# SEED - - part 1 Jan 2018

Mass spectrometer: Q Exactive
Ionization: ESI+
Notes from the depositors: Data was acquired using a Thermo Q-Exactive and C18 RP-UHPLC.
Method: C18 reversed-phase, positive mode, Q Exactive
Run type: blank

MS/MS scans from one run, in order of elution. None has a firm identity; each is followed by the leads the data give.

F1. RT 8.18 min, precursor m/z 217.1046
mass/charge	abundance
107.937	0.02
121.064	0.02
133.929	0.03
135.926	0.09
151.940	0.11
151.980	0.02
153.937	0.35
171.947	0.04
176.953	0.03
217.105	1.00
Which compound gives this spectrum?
Reads as inorganic or metal-containing ion.

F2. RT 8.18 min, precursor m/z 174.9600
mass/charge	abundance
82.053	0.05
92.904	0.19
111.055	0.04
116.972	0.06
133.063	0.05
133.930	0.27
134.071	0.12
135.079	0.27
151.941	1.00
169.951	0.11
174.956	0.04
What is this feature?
Reads as inorganic or metal-containing ion.

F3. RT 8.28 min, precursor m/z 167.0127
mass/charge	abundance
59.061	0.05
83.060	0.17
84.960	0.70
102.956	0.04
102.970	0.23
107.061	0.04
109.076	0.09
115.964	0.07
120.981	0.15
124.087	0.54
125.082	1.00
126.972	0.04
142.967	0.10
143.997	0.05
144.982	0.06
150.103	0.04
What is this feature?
Reads as calcium adduct ion (CaC5H7N2O2+). This scan alone may not settle the call.

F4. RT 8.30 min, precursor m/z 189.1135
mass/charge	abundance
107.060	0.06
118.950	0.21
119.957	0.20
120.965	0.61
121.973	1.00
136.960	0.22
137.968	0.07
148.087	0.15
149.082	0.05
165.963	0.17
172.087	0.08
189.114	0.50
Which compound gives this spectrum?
Reads as inorganic or metal-containing ion.

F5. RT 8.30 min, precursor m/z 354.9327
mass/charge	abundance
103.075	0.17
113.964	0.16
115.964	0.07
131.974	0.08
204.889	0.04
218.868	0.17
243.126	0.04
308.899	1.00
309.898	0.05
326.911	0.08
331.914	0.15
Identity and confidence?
Reads as inorganic or metal-containing ion.

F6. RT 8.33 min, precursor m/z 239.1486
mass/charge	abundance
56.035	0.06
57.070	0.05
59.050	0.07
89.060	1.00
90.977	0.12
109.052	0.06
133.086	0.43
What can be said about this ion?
Tentatively pentaethylene glycol, OCCOCCOCCOCCOCCO (C10H22O6, [M+H]+).
Chance of each structure for C10H22O6 [M+H]+: pentaethylene glycol, OCCOCCOCCOCCOCCO 57%; other 43%
Annotated peaks: m/z 57.070 C4H9+ (loss of C6H14O6); m/z 59.050 C3H7O+ (loss of C7H16O5); m/z 89.060 C4H9O2+ (loss of C6H14O4); m/z 133.086 C6H13O3+ (loss of C4H10O3)

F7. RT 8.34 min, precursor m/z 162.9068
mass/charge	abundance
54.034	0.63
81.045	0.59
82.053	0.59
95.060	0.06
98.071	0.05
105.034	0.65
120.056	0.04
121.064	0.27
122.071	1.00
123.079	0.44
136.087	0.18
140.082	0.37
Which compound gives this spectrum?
Reads as inorganic or metal-containing ion. This scan alone may not settle the call.

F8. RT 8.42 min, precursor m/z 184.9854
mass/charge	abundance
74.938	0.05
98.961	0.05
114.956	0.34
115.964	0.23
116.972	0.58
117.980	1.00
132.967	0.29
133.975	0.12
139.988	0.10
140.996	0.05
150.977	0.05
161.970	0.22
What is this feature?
Reads as inorganic or metal-containing ion.

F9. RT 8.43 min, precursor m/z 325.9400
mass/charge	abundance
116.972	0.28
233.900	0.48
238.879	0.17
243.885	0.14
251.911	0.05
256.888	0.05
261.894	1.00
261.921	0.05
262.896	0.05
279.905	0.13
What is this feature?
Reads as inorganic or metal-containing ion.

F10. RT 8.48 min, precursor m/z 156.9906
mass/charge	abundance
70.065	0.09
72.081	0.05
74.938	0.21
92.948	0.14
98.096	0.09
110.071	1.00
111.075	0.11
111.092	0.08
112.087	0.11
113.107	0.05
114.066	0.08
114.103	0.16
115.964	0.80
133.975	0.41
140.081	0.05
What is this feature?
Reads as inorganic or metal-containing ion. This scan alone may not settle the call.

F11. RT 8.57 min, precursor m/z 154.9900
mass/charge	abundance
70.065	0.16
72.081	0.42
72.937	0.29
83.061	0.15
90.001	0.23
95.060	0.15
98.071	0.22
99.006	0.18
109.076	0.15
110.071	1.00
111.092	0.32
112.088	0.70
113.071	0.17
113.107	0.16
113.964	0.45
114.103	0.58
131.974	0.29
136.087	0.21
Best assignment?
Reads as iron adduct ion (FeC4H7N2O+). This scan alone may not settle the call.

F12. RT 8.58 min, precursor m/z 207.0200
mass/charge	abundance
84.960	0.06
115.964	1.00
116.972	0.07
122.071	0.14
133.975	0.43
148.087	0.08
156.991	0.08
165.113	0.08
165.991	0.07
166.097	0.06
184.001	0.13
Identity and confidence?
Reads as inorganic or metal-containing ion.

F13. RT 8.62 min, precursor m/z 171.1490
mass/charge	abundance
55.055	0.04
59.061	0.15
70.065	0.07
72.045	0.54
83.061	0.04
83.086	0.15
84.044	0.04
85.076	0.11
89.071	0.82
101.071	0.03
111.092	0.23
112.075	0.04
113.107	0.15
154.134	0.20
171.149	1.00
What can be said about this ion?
Ion C9H19N2O+, likely [M+H]+ of C9H18N2O; structure open.
Chance of each structure for C9H18N2O [M+H]+: 3-Cyclohexyl-1,1-dimethylurea, CN(C)C(=O)NC1CCCCC1 27%; other 73%
Annotated peaks: m/z 55.055 C4H7+ (loss of C5H12N2O); m/z 59.061 C2H7N2+ (loss of C7H12O); m/z 70.065 C4H8N+ (loss of C5H11NO); m/z 72.045 C3H6NO+ (loss of C6H13N); m/z 83.061 C4H7N2+ (loss of C5H12O); m/z 83.086 C6H11+ (loss of C3H8N2O); m/z 84.044 C4H6NO+ (loss of C5H13N); m/z 85.076 C4H9N2+ (loss of C5H10O); m/z 89.071 C3H9N2O+ (loss of C6H10); m/z 101.071 C4H9N2O+ (loss of C5H10); m/z 111.092 C6H11N2+ (loss of C3H8O); m/z 112.075 C6H10NO+ (loss of C3H9N); m/z 113.107 C6H13N2+ (loss of C3H6O); m/z 171.149 C9H19N2O+ precursor

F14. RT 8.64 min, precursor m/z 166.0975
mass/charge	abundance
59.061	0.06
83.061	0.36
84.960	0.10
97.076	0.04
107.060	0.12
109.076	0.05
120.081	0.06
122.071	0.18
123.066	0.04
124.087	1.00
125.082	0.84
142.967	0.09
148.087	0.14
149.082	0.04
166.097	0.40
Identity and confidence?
Ion C8H12N3O+, likely [M+H]+ of C8H11N3O; structure open.
Chance of each structure for C8H11N3O [M+H]+: N-(2,5-dimethylpyrimidin-4-yl)acetamide, CC(=O)Nc1nc(C)ncc1C (in silico) 9%; CC(=O)Nc1cnc(C)nc1C (in silico) 4%; CC(=O)Nc1nc(C)cnc1C (in silico) 4%; other 83%
Annotated peaks: m/z 59.061 C2H7N2+ (loss of C6H5NO); m/z 83.061 C4H7N2+ (loss of C4H5NO); m/z 97.076 C5H9N2+ (loss of C3H3NO); m/z 107.060 C6H7N2+ (loss of C2H5NO); m/z 109.076 C6H9N2+ (loss of C2H3NO); m/z 122.071 C6H8N3+ (loss of C2H4O); m/z 124.087 C6H10N3+ (loss of C2H2O); m/z 148.087 C8H10N3+ (loss of H2O); m/z 166.097 C8H12N3O+ precursor

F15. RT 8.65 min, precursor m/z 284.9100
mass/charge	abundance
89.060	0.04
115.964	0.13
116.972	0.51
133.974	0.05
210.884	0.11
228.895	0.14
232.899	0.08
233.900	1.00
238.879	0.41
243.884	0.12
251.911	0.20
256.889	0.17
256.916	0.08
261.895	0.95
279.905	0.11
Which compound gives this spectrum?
Reads as inorganic or metal-containing ion.
